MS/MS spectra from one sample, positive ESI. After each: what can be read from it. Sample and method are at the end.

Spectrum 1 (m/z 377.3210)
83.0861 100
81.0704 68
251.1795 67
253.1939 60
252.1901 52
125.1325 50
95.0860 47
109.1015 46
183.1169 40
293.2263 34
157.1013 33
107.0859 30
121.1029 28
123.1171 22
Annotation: Formula candidates: C28H41+ (score 0.61, explains 68%). Assuming C28H41+: fragments: 293.2263 C22H29+, 253.1939 C19H25+, 251.1795 C19H23+, 183.1169 C14H15+, 157.1013 C12H13+, 125.1325 C9H17+, 123.1171 C9H15+, 109.1015 C8H13+, 107.0859 C8H11+, 95.0860 C7H11+, 83.0861 C6H11+, 81.0704 C6H9+. Observed at 361 s.

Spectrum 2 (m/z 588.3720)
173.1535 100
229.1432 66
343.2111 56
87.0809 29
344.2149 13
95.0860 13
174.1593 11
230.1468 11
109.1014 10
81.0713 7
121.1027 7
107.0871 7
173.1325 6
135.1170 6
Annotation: Fragments with one fitting formula: 173.1325 C13H17+, 135.1170 C10H15+, 109.1014 C8H13+, 95.0860 C7H11+, 87.0809 C5H11O+. Observed at 354 s.

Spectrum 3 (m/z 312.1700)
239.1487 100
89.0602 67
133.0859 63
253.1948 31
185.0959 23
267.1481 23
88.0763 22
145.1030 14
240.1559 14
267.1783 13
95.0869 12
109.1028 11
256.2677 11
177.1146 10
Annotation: Mass differences fit CH3NO to 267.1481. Fragments with one fitting formula: 89.0602 C4H9O2+, 88.0763 C4H10NO+. Observed at 357 s.

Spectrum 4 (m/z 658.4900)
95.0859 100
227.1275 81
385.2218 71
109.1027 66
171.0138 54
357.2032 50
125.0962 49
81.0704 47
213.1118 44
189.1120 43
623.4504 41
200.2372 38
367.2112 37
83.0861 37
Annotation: Best ion formula, uncertain: C36H68NO9+. Observed at 360 s.
Peak assignments: 81.0704 C6H9+; 83.0861 C6H11+; 95.0859 C7H11+; 125.0962 C8H13O+; 171.0138 C3H7O8+; 189.1120 C9H17O4+; 200.2372 C13H30N+; 213.1118 C11H17O4+; 227.1275 C12H19O4+; 385.2218 C20H33O7+; 623.4504 C36H63O8+ loss of H2O + NH3

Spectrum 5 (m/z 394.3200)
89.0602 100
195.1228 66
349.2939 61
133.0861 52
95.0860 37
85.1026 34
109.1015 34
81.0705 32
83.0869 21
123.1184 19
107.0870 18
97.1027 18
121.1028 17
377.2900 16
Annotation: Fragments with one fitting formula: 109.1015 C8H13+, 95.0860 C7H11+, 89.0602 C4H9O2+, 81.0705 C6H9+. Observed at 354 s.

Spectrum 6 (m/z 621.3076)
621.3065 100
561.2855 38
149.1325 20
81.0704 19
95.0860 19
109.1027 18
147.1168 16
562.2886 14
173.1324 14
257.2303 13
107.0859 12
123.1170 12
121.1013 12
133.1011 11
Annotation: C37H41N4O5+; most likely C37H40N4O5 as [M+H]+. No structure assigned. This scan alone may not settle the call. Observed at 359 s.
Peak assignments: 81.0704 C6H9+; 95.0860 C7H11+; 107.0859 C8H11+; 121.1013 C9H13+; 123.1170 C9H15+; 133.1011 C10H13+; 147.1168 C11H15+; 149.1325 C11H17+; 173.1324 C13H17+; 561.2855 C35H37N4O3+ loss of C2H4O2; 621.3065 C37H41N4O5+ precursor

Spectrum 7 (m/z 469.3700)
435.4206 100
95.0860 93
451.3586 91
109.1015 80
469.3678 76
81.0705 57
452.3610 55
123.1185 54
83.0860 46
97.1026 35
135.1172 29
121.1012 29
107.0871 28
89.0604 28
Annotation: Mass differences fit H2O to 451.3586. Fragments with one fitting formula: 135.1172 C10H15+, 121.1012 C9H13+, 109.1015 C8H13+, 95.0860 C7H11+, 89.0604 C4H9O2+, 83.0860 C6H11+, 81.0705 C6H9+. Observed at 361 s.

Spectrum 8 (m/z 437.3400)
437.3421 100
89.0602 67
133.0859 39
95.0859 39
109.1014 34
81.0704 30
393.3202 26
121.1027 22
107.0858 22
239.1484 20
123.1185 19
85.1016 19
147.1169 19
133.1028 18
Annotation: Ion formula C30H45O2+; adduct and structure open. This scan alone may not settle the call. Observed at 353 s.
Peak assignments: 81.0704 C6H9+; 85.1016 C6H13+; 95.0859 C7H11+; 107.0858 C8H11+; 109.1014 C8H13+; 147.1169 C11H15+; 437.3421 C30H45O2+ precursor

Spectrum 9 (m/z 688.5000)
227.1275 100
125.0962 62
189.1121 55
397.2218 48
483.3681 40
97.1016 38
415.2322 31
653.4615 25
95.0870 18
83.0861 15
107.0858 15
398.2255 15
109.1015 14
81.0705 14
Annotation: Best ion formula, uncertain: C37H70NO10+. Observed at 354 s.
Peak assignments: 81.0705 C6H9+; 83.0861 C6H11+; 97.1016 C7H13+; 107.0858 C8H11+; 109.1015 C8H13+; 125.0962 C8H13O+; 189.1121 C9H17O4+; 227.1275 C12H19O4+; 415.2322 C21H35O8+; 483.3681 C28H51O6+; 653.4615 C37H65O9+ loss of H2O + NH3

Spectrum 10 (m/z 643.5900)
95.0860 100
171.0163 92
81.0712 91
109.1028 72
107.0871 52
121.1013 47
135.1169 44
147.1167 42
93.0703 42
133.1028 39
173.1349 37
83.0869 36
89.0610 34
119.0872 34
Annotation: Fragments with one fitting formula: 147.1167 C11H15+, 135.1169 C10H15+, 121.1013 C9H13+, 95.0860 C7H11+, 93.0703 C7H9+. Observed at 355 s.

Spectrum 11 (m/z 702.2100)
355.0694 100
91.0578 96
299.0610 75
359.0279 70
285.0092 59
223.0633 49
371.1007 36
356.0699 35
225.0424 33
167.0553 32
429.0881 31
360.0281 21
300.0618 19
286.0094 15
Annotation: Reads as siloxane background ion. Observed at 363 s.

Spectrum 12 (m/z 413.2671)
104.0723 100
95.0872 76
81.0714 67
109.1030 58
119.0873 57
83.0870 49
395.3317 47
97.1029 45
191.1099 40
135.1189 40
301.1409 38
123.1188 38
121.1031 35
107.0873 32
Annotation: Best ion formula, uncertain: C24H38NaO4+. This scan alone may not settle the call. Some main peaks are unassigned, so the spectrum may be mixed. Observed at 359 s.

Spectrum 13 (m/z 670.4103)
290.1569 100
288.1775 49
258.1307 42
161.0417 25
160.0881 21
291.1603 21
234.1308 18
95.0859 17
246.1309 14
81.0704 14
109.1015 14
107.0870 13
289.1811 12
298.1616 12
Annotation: Fragments with one fitting formula: 109.1015 C8H13+, 95.0859 C7H11+, 81.0704 C6H9+. Observed at 362 s.

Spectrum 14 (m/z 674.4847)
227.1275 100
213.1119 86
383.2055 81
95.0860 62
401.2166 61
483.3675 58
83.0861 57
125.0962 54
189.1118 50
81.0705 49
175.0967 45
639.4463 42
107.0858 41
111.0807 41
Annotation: Ion formula C36H68NO10+; adduct and structure open. This scan alone may not settle the call. Observed at 351 s.
Peak assignments: 81.0705 C6H9+; 83.0861 C6H11+; 95.0860 C7H11+; 107.0858 C8H11+; 111.0807 C7H11O+; 125.0962 C8H13O+; 175.0967 C8H15O4+; 189.1118 C9H17O4+; 213.1119 C11H17O4+; 227.1275 C12H19O4+; 401.2166 C20H33O8+; 483.3675 C28H51O6+; 639.4463 C36H63O9+ loss of H2O + NH3

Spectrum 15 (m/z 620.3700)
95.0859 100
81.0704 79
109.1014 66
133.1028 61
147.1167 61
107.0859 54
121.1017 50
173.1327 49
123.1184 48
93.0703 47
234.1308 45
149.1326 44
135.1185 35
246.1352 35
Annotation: Fragments with one fitting formula: 173.1327 C13H17+, 149.1326 C11H17+, 147.1167 C11H15+, 121.1017 C9H13+, 109.1014 C8H13+, 107.0859 C8H11+, 95.0859 C7H11+, 93.0703 C7H9+, 81.0704 C6H9+. Observed at 363 s.

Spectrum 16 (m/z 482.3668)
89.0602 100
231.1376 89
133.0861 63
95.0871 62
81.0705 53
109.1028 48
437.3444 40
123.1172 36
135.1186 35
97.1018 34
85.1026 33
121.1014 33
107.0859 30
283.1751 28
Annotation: Mass differences fit CH3NO to 437.3444. Fragments with one fitting formula: 123.1172 C9H15+, 121.1014 C9H13+, 107.0859 C8H11+, 97.1018 C7H13+, 89.0602 C4H9O2+, 81.0705 C6H9+. Observed at 356 s.

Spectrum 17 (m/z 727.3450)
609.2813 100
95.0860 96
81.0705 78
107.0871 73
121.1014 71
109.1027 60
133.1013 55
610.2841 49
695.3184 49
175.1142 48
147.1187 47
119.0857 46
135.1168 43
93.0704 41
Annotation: Mass differences fit CH4O to 695.3184. Fragments with one fitting formula: 135.1168 C10H15+, 133.1013 C10H13+, 121.1014 C9H13+, 119.0857 C9H11+, 95.0860 C7H11+, 93.0704 C7H9+, 81.0705 C6H9+. Observed at 359 s.

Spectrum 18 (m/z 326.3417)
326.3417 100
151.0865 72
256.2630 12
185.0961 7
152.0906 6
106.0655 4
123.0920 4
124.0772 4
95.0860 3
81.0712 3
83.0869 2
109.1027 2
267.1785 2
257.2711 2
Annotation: Ion formula C21H44NO+; adduct and structure open. This scan alone may not settle the call. Observed at 360 s.

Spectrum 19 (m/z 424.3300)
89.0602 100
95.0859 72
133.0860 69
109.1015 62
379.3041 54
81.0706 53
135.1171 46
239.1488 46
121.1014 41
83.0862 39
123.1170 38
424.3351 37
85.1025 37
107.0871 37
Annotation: Fragments with one fitting formula: 135.1171 C10H15+, 123.1170 C9H15+, 121.1014 C9H13+, 109.1015 C8H13+, 95.0859 C7H11+, 89.0602 C4H9O2+, 83.0862 C6H11+, 81.0706 C6H9+. Observed at 355 s.

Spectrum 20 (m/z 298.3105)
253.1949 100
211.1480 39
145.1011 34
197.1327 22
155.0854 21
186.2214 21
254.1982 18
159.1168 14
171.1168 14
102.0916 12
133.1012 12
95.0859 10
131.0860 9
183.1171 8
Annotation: Fragments with one fitting formula: 95.0859 C7H11+. Observed at 357 s.

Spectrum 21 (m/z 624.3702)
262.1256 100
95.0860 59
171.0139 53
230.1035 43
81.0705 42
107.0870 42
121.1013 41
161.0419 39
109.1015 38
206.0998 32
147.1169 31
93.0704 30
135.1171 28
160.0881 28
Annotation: Fragments with one fitting formula: 147.1169 C11H15+, 135.1171 C10H15+, 121.1013 C9H13+, 109.1015 C8H13+, 95.0860 C7H11+, 93.0704 C7H9+, 81.0705 C6H9+. Observed at 353 s.

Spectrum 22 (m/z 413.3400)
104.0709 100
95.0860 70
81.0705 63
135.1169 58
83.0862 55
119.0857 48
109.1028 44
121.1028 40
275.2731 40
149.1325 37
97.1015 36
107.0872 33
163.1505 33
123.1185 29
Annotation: Fragments with one fitting formula: 149.1325 C11H17+, 135.1169 C10H15+, 119.0857 C9H11+, 104.0709 C4H10NO2+, 97.1015 C7H13+, 95.0860 C7H11+, 83.0862 C6H11+, 81.0705 C6H9+. Observed at 357 s.

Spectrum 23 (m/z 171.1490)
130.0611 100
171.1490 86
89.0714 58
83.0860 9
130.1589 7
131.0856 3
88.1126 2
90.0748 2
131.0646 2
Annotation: C9H19N2O+; most likely C9H18N2O as [M+H]+. No structure assigned. Observed at 362 s.

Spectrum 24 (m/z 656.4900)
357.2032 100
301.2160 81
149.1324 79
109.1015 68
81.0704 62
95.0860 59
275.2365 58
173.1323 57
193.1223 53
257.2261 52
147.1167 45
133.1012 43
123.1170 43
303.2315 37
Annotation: Fragments with one fitting formula: 173.1323 C13H17+, 149.1324 C11H17+, 147.1167 C11H15+, 133.1012 C10H13+, 123.1170 C9H15+, 109.1015 C8H13+, 95.0860 C7H11+, 81.0704 C6H9+. Observed at 360 s.

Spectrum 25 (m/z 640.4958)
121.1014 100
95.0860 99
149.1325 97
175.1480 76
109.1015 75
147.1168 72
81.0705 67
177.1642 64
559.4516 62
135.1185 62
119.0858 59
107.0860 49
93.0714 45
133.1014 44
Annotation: Best ion formula, uncertain: C40H66NO5+. Observed at 356 s.
Peak assignments: 81.0705 C6H9+; 95.0860 C7H11+; 107.0860 C8H11+; 109.1015 C8H13+; 119.0858 C9H11+; 121.1014 C9H13+; 133.1014 C10H13+; 147.1168 C11H15+; 149.1325 C11H17+; 175.1480 C13H19+; 177.1642 C13H21+; 559.4516 C39H59O2+ loss of CH7NO3

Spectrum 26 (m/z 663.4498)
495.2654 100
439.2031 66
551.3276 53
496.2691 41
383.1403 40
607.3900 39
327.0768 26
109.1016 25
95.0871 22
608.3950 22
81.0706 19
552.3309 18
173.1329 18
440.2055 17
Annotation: Mass differences fit C4H8 to 607.3900. Fragments with one fitting formula: 173.1329 C13H17+, 109.1016 C8H13+, 81.0706 C6H9+. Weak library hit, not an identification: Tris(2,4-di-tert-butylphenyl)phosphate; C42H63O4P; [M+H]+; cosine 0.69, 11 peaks. Observed at 361 s.

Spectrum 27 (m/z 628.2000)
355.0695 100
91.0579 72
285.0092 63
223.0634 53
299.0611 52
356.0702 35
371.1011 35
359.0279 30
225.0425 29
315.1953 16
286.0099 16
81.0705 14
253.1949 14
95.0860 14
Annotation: Reads as siloxane background ion. Observed at 352 s.

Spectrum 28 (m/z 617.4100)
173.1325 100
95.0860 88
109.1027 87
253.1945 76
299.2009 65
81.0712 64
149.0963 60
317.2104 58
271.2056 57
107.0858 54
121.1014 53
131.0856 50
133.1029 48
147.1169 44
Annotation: Fragments with one fitting formula: 173.1325 C13H17+, 147.1169 C11H15+, 131.0856 C10H11+, 121.1014 C9H13+, 107.0858 C8H11+, 95.0860 C7H11+. Observed at 361 s.

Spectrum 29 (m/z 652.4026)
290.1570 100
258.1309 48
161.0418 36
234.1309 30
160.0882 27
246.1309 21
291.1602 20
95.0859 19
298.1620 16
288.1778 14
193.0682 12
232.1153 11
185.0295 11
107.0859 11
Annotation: Fragments with one fitting formula: 107.0859 C8H11+, 95.0859 C7H11+. Observed at 362 s.

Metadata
Source given for the study: Homo sapiens
Instrument: Q Exactive
Preparation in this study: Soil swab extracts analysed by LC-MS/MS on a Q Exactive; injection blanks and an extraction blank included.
Material: soil beneath corpse left hip
Time: 6 days since placement
Health: post rupture
Setting: pine forest
Treatment: corpse decomposition
Data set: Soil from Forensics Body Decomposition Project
